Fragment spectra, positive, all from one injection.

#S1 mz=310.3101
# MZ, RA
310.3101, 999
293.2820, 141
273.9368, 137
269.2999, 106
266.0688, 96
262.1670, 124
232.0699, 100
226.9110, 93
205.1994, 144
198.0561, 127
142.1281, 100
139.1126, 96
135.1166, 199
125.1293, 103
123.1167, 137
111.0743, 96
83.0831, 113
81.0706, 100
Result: Tentative composition C20H40NO+. Retention time: 627 s.

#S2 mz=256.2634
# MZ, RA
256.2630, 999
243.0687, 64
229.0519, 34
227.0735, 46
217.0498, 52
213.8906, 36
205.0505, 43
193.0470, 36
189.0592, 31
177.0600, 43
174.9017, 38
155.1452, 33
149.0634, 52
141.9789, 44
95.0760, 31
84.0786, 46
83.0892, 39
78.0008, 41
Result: Tentative composition C16H34NO+. This scan alone may not settle the call. Retention time: 628 s.

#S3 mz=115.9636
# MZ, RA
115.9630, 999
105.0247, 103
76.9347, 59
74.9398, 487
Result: Reads as inorganic or metal-containing ion. Retention time: 634 s.

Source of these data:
Organism or sample type: Citrus sinensis
Mass spectrometer: maXis 4G
Preparation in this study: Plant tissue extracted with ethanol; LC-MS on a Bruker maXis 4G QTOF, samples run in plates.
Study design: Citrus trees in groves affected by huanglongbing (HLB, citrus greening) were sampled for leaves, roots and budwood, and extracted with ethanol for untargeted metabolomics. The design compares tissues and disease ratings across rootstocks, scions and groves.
Health: Sick
Material: Roots
Hlb disease rating: 3
Genotype: rootstock: Sour Orange
Strain: Parson Brown
Data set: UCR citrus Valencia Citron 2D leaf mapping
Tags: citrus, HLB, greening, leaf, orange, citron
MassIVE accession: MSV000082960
